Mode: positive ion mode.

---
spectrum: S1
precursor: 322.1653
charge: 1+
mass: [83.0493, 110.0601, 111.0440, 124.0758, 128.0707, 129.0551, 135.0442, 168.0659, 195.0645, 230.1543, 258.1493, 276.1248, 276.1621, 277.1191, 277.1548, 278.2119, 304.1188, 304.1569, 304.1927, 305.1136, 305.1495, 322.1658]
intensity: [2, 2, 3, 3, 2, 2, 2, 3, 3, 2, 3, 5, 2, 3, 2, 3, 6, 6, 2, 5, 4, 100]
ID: Tentative composition C17H24NO5+. tR 151 s.
Assigned peaks: m/z 83.0493 C5H7O+; m/z 110.0601 C6H8NO+; m/z 111.0440 C6H7O2+; m/z 124.0758 C7H10NO+; m/z 128.0707 C6H10NO2+; m/z 129.0551 C6H9O3+; m/z 135.0442 C8H7O2+; m/z 168.0659 C8H10NO3+; m/z 195.0645 C10H11O4+; m/z 230.1543 C15H20NO+; m/z 258.1493 C16H20NO2+; m/z 322.1658 precursor

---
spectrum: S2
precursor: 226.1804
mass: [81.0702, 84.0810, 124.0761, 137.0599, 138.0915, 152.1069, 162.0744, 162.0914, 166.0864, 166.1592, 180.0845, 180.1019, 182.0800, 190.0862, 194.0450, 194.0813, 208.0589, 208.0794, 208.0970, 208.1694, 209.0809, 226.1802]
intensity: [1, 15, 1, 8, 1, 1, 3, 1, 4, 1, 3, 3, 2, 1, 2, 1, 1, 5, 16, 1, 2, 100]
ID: Tentative composition C13H24NO2+. tR 180 s.

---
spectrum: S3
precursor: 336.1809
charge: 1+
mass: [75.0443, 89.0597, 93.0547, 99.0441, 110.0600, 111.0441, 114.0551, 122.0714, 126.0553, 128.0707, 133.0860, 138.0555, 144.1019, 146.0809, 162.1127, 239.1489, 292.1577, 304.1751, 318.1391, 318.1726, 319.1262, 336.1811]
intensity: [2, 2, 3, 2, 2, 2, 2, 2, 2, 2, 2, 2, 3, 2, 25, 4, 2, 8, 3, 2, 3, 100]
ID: C18H26NO5+; most likely C18H25NO5 as [M+H]+. No structure assigned. tR 46 s.
Assigned peaks: m/z 75.0443 C3H7O2+; m/z 93.0547 C3H9O3+; m/z 99.0441 C5H7O2+; m/z 110.0600 C6H8NO+; m/z 111.0441 C6H7O2+; m/z 114.0551 C5H8NO2+; m/z 126.0553 C6H8NO2+; m/z 128.0707 C6H10NO2+; m/z 138.0555 C7H8NO2+; m/z 144.1019 C7H14NO2+; m/z 146.0809 C6H12NO3+; m/z 162.1127 C7H16NO3+; m/z 336.1811 precursor

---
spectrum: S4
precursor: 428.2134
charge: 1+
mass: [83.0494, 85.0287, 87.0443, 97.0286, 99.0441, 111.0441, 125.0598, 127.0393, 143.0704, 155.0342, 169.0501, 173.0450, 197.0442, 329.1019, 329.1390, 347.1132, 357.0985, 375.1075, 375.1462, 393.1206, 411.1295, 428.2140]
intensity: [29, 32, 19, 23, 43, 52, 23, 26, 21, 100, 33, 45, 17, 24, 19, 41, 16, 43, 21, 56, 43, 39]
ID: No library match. No formula scored well. Small ions: 173.0450 C7H9O5+, 169.0501 C8H9O4+, 155.0342 C7H7O4+, 143.0704 C7H11O3+, 127.0393 C6H7O3+, 125.0598 C7H9O2+, 111.0441 C6H7O2+, 99.0441 C5H7O2+, 97.0286 C5H5O2+, 87.0443 C4H7O2+, 85.0287 C4H5O2+, 83.0494 C5H7O+. tR 138 s.

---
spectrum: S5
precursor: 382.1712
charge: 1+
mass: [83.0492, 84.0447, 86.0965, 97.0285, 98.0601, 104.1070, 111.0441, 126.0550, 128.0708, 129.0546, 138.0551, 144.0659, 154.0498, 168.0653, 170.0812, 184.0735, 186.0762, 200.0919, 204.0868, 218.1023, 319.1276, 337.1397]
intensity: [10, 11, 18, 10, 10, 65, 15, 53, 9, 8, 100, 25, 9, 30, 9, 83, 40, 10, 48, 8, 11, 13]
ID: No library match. No formula scored well. Small ions: 170.0812 C8H12NO3+, 168.0653 C8H10NO3+, 154.0498 C7H8NO3+, 144.0659 C6H10NO3+, 138.0551 C7H8NO2+, 129.0546 C6H9O3+, 128.0708 C6H10NO2+, 126.0550 C6H8NO2+, 111.0441 C6H7O2+, 104.1070 C5H14NO+, 98.0601 C5H8NO+, 97.0285 C5H5O2+, 86.0965 C5H12N+, 84.0447 C4H6NO+, 83.0492 C5H7O+. tR 46 s.

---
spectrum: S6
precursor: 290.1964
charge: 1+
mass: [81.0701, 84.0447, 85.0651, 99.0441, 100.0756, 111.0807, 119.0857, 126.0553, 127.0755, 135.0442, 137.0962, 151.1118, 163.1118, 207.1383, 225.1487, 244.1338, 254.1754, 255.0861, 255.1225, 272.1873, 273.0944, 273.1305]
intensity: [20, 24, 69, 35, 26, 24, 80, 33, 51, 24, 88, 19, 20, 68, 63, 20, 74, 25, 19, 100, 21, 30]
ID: Composition C14H28NO5+; not identified further. tR 135 s.
Assigned peaks: m/z 81.0701 C6H9+; m/z 84.0447 C4H6NO+; m/z 85.0651 C5H9O+; m/z 99.0441 C5H7O2+; m/z 100.0756 C5H10NO+; m/z 111.0807 C7H11O+; m/z 119.0857 C9H11+; m/z 126.0553 C6H8NO2+; m/z 127.0755 C7H11O2+; m/z 135.0442 C8H7O2+; m/z 137.0962 C9H13O+; m/z 151.1118 C10H15O+; m/z 163.1118 C11H15O+; m/z 207.1383 C13H19O2+; m/z 225.1487 C13H21O3+; m/z 254.1754 C14H24NO3+

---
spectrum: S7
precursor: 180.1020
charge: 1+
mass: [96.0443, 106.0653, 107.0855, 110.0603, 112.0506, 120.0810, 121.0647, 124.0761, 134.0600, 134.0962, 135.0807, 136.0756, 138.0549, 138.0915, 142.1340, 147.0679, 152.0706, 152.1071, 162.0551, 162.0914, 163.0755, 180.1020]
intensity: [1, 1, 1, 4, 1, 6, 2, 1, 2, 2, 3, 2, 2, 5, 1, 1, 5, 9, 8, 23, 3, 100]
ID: C10H14NO2+; most likely C10H13NO2 as [M+H]+. No structure assigned. tR 201 s.
Assigned peaks: m/z 96.0443 C5H6NO+; m/z 106.0653 C7H8N+; m/z 110.0603 C6H8NO+; m/z 120.0810 C8H10N+; m/z 121.0647 C8H9O+; m/z 124.0761 C7H10NO+; m/z 134.0600 C8H8NO+; m/z 134.0962 C9H12N+; m/z 135.0807 C9H11O+; m/z 136.0756 C8H10NO+; m/z 138.0549 C7H8NO2+; m/z 138.0915 C8H12NO+; m/z 152.0706 C8H10NO2+; m/z 152.1071 C9H14NO+; m/z 162.0914 C10H12NO+; m/z 163.0755 C10H11O2+; m/z 180.1020 precursor

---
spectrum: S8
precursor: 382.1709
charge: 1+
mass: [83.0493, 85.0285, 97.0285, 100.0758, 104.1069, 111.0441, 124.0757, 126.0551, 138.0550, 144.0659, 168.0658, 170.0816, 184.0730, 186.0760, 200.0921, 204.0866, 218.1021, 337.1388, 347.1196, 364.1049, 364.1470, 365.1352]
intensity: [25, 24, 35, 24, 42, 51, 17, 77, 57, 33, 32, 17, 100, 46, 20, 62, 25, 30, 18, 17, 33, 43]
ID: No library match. No formula scored well. Small ions: 170.0816 C8H12NO3+, 168.0658 C8H10NO3+, 144.0659 C6H10NO3+, 138.0550 C7H8NO2+, 126.0551 C6H8NO2+, 124.0757 C7H10NO+, 111.0441 C6H7O2+, 104.1069 C5H14NO+, 100.0758 C5H10NO+, 97.0285 C5H5O2+, 85.0285 C4H5O2+, 83.0493 C5H7O+. tR 97 s.

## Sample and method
Source given for the study: Ocean Environmental Samples
Mass spectrometer: Q Exactive
This injection: method: Q Exactive
Title: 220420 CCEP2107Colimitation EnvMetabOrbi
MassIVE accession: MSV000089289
